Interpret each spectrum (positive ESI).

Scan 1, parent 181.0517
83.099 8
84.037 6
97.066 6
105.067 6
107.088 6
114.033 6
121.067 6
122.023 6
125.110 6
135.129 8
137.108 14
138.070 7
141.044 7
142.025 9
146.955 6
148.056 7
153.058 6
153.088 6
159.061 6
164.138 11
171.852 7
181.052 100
Best ion formula, uncertain: C9H9O4+. This scan alone may not settle the call. Retention 2.8 min.

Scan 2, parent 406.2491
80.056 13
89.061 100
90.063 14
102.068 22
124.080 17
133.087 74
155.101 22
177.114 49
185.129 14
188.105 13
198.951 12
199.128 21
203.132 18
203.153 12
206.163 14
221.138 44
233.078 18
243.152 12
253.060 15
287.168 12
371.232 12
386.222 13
Low-mass fragments fit 89.061 C4H9O2+. No confident formula. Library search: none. Retention 3.3 min.

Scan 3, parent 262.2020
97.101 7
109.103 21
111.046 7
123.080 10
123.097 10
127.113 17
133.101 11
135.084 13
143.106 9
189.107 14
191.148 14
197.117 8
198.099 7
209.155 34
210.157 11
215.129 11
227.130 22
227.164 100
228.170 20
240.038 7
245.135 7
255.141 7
Best ion formula, uncertain: C13H28NO4+. Estimated probability 0.63. Retention 2.9 min.
Assigned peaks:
- 97.101: C7H13+ loss of C6H15NO4
- 109.103: C8H13+ loss of C5H15NO4
- 111.046: C6H7O2+ loss of C7H21NO2
- 123.080: C8H11O+ loss of C5H17NO3
- 127.113: C8H15O+ loss of C5H13NO3
- 133.101: C10H13+ loss of C3H15NO4
- 209.155: C13H21O2+ loss of 2 H2O + NH3
- 227.164: C13H23O3+ loss of H2O + NH3

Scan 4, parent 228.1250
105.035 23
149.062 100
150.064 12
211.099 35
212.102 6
[M+NH4]+ of C11H14O4, probably 2-(2-Hydroxyethoxy)ethyl benzoate, O=C(OCCOCCO)c1ccccc1. Likely class: Benzene and substituted derivatives. Estimated probability 0.81. Retention 3.3 min.
Assigned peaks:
- 105.035: C7H5O+ benzoyl
- 149.062: C9H9O2+ (piece *CCOC(=O)c1ccccc1)
- 211.099: C11H15O4+ loss of NH3
Possible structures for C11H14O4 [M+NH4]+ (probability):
- 2-(2-Hydroxyethoxy)ethyl benzoate, O=C(OCCOCCO)c1ccccc1 0.81
- other 0.19

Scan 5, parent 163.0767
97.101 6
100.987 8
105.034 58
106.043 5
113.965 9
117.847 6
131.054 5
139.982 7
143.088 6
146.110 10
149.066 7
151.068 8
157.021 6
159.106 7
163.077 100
Best ion formula, uncertain: C10H11O2+. Retention 4.0 min.

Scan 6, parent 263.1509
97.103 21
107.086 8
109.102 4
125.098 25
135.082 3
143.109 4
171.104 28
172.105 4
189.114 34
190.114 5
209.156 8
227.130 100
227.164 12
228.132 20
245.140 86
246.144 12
A weak lead: MG 9:1;O2, C12H22O6, [M+H]+. Estimated probability 0.50. Retention 3.0 min.
Assigned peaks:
- 97.103: C7H13+ loss of C5H10O6
- 107.086: C8H11+ loss of C4H12O6
- 125.098: C8H13O+ loss of C4H10O5
- 171.104: C9H15O3+ loss of C3H8O3
- 189.114: C9H17O4+ loss of C3H6O2
- 227.130: C12H19O4+ loss of 2 H2O
- 245.140: C12H21O5+ loss of H2O

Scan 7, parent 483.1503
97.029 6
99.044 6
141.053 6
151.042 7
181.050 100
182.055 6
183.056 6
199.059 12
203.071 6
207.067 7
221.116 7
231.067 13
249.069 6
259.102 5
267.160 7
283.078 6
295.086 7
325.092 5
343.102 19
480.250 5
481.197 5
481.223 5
Likely formula C22H26O12 ([M+H]+, ion C22H27O12+). Likely class: Tannins. This scan alone may not settle the call. Estimated probability 0.89. Retention 2.9 min.
Assigned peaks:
- 97.029: C5H5O2+
- 99.044: C5H7O2+
- 181.050: C9H9O4+
- 203.071: C12H11O3+
- 207.067: C11H11O4+
- 231.067: C13H11O4+
- 259.102: C8H19O9+
- 267.160: C15H23O4+
- 295.086: C14H15O7+ loss of C8H12O5
- 325.092: C15H17O8+ loss of C7H10O4
- 343.102: C15H19O9+ loss of C7H8O3
Possible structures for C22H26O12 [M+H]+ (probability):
- 4-Hydroxy-2-methoxyphenol 1-O-(6-O-syringoyl)glucoside, COc1cc(O)ccc1OC1OC(COC(=O)c2cc(OC)c(O)c(OC)c2)C(O)C(O)C1O 0.16
- COc1cc(OC2OC(COC(=O)c3cc(OC)c(O)c(OC)c3)C(O)C(O)C2O)ccc1O 0.09
- other 0.75

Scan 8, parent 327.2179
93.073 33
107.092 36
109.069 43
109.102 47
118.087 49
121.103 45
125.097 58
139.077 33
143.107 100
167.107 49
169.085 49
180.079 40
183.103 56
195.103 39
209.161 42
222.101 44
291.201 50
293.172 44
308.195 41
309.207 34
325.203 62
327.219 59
Best ion formula, uncertain: C18H31O5+. Retention 3.4 min.

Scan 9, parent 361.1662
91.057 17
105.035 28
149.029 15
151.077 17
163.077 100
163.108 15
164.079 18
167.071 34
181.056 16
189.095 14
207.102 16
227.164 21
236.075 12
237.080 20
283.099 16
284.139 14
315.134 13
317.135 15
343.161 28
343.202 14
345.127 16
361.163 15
Best ion formula, uncertain: C20H25O6+. Retention 2.9 min.

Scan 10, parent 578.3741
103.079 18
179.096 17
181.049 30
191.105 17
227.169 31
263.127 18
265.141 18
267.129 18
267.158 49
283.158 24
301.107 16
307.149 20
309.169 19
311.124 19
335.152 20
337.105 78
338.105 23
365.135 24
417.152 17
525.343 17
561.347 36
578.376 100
Precursor loses NH3 to 561.347. No confident formula. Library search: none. Retention 3.2 min.

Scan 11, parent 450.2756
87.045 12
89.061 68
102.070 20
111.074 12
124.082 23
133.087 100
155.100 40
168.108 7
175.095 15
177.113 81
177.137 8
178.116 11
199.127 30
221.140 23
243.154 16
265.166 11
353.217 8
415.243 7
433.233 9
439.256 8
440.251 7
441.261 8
Low-mass fragments fit 89.061 C4H9O2+, 87.045 C4H7O2+. No confident formula. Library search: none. Retention 3.4 min.

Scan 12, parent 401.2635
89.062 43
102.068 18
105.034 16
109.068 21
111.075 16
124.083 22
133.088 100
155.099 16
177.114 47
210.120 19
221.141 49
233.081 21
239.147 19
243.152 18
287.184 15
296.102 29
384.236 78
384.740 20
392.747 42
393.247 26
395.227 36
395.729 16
Precursor loses NH3 to 384.236. Low-mass fragments fit 89.062 C4H9O2+. No confident formula. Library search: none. Retention 3.2 min.

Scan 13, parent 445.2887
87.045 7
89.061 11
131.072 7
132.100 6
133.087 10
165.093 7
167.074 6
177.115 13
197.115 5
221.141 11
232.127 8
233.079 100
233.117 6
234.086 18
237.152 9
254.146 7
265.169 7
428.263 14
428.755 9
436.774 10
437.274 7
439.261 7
Precursor loses NH3 to 428.263. Low-mass fragments fit 89.061 C4H9O2+, 87.045 C4H7O2+. Ranked ion formulas (unconfirmed): C21H41N4O4S+ (score 0.15, explains 83%). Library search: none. Retention 3.4 min.

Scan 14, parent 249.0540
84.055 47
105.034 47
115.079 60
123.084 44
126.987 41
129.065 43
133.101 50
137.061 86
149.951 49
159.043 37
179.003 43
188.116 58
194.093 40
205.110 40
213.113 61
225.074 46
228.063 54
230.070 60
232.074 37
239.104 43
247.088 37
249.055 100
The ion is C11H14KO4+. This ion alone may not settle the call. Some main peaks are unassigned, so the spectrum may be mixed. Retention 3.3 min.

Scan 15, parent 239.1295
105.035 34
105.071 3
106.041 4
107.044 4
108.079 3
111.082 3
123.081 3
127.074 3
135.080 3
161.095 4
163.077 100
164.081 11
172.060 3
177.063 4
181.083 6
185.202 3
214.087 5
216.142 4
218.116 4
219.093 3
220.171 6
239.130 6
Likely formula C13H18O4 ([M+H]+, ion C13H19O4+). Likely class: Benzene and substituted derivatives. This scan alone may not settle the call. Estimated probability 0.93. Retention 3.9 min.
Assigned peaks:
- 105.035: C7H5O+ loss of C6H14O3
- 163.077: C10H11O2+ loss of C3H8O2
- 239.130: C13H19O4+ (precursor)
Possible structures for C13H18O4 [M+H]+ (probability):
- 1-(2-hydroxypropoxy)propan-2-yl benzoate, CC(O)COCC(C)OC(=O)c1ccccc1 0.17
- 1-(1-hydroxypropan-2-yloxy)propan-2-yl benzoate, CC(CO)OCC(C)OC(=O)c1ccccc1 0.08
- 2-(2-hydroxypropoxy)propyl benzoate, CC(O)COC(C)COC(=O)c1ccccc1 0.08
- 3-(3-hydroxypropoxy)propyl benzoate, O=C(OCCCOCCCO)c1ccccc1 0.05
- 2-(1-hydroxypropan-2-yloxy)propyl benzoate, CC(CO)OC(C)COC(=O)c1ccccc1 0.04
- other 0.58

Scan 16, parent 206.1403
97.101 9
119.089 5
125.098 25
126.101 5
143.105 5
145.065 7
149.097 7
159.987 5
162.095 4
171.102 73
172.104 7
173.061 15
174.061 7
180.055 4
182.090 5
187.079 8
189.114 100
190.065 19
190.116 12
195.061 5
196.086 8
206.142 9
The ion is C9H20NO4+. This scan alone may not settle the call. Estimated probability 0.96. Retention 3.1 min.
Assigned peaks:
- 97.101: C7H13+ loss of C2H7NO4
- 125.098: C8H13O+ loss of CH7NO3
- 171.102: C9H15O3+ loss of H2O + NH3
- 189.114: C9H17O4+ loss of NH3
- 206.142: C9H20NO4+ (precursor)
Possible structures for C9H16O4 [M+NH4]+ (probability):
- Azelaic acid, O=C(O)CCCCCCCC(=O)O 0.30
- other 0.70

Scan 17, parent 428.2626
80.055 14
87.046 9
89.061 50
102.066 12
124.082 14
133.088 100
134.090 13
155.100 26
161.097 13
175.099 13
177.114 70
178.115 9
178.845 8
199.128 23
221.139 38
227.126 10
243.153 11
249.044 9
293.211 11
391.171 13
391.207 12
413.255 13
Low-mass fragments fit 89.061 C4H9O2+, 87.046 C4H7O2+. No confident formula. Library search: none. Retention 3.4 min.

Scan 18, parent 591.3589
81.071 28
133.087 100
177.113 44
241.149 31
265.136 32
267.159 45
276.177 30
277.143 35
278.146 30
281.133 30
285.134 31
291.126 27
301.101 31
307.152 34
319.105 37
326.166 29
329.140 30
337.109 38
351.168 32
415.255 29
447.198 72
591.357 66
Low-mass fragments fit 81.071 C6H9+. No confident formula. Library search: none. Retention 3.0 min.

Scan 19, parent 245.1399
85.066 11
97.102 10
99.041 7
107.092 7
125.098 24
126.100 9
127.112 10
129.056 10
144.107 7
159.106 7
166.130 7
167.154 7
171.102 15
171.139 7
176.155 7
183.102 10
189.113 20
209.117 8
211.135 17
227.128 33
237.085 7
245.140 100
Best ion formula, uncertain: C12H21O5+. Estimated probability 0.58. Retention 2.9 min.
Assigned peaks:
- 85.066: C5H9O+ loss of C7H12O4
- 97.102: C7H13+ loss of C5H8O5
- 125.098: C8H13O+ loss of C4H8O4
- 127.112: C8H15O+ loss of C4H6O4
- 129.056: C6H9O3+ loss of C6H12O2
- 171.102: C9H15O3+ loss of C3H6O2
- 171.139: C10H19O2+ loss of C2H2O3
- 183.102: C10H15O3+ loss of C2H6O2
- 189.113: C9H17O4+ loss of C3H4O
- 227.128: C12H19O4+ loss of H2O
- 245.140: C12H21O5+ (precursor)

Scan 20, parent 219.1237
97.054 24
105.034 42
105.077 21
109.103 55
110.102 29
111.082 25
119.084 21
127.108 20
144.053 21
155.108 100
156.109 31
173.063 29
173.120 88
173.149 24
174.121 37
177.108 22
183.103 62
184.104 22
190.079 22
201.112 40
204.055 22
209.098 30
Best ion formula, uncertain: C10H19O5+. Retention 2.8 min.

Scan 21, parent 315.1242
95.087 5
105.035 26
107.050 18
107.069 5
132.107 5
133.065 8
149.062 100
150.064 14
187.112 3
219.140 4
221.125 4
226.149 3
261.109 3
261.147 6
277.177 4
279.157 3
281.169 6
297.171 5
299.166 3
[M+H]+ of C18H18O5, probably Diethylene glycol dibenzoate, O=C(OCCOCCOC(=O)c1ccccc1)c1ccccc1. Estimated probability 0.85. Retention 3.2 min.
Assigned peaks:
- 95.087: C7H11+
- 105.035: C7H5O+ benzoyl
- 107.050: C7H7O+ (piece *C(=O)c1ccccc1)
- 133.065: C9H9O+ loss of C9H10O4
- 149.062: C9H9O2+ (piece *CCOC(=O)c1ccccc1)
Possible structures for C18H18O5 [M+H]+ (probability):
- Diethylene glycol dibenzoate, O=C(OCCOCCOC(=O)c1ccccc1)c1ccccc1 0.85
- other 0.15

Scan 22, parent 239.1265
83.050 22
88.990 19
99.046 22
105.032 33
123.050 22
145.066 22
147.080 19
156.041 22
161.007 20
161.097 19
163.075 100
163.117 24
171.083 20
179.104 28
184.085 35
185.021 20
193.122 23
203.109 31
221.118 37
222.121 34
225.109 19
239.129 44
Best ion formula, uncertain: C11H20NaO4+. The call may need more than this one scan. Retention 3.0 min.

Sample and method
Species: Homo sapiens
Mass spectrometer: maXis
Preparation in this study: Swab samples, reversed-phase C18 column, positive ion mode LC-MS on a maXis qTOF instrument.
Method: C18 column, positive mode, maXis
Material: skin swab, chest
Data set: Surferbiome Morocco
MassIVE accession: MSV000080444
